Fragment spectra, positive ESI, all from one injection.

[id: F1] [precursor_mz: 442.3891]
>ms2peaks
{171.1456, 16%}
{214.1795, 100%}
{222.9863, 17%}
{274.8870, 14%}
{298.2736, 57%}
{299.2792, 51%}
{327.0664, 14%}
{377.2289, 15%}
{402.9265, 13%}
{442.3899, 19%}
Ion formula probably C26H52NO4+. (p = 0.63). RT = 487 s.
Peak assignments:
- 214.1795 C12H24NO2+
- 298.2736 C18H36NO2+
- 442.3899 C26H52NO4+ (precursor)

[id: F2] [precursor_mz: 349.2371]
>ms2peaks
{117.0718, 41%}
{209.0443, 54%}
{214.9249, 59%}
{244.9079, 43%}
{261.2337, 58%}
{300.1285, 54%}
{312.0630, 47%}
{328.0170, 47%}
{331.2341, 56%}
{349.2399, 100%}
No formula scored well. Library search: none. RT = 380 s

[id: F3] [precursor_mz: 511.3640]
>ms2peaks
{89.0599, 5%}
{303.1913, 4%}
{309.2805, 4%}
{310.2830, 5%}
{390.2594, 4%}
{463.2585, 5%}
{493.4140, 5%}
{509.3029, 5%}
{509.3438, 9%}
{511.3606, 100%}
Small ions: 89.0599 C4H9O2+. Often a marker: 89.0599 (polyethylene glycol unit); isomers are possible. No formula scored well. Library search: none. RT = 450 s

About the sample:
Species: Homo sapiens
MS platform: maXis
Study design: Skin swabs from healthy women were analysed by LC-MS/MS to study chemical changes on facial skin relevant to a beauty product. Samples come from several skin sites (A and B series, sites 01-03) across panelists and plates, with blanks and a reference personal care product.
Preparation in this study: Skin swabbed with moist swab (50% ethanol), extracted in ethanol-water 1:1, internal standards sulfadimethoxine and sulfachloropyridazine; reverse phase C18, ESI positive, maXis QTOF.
This injection: material: facial skin swab; method: C18 reverse phase, ESI positive, maXis; clinical group: healthy; extract: ethanol-water 1:1
Data set: Shiseido skin samples
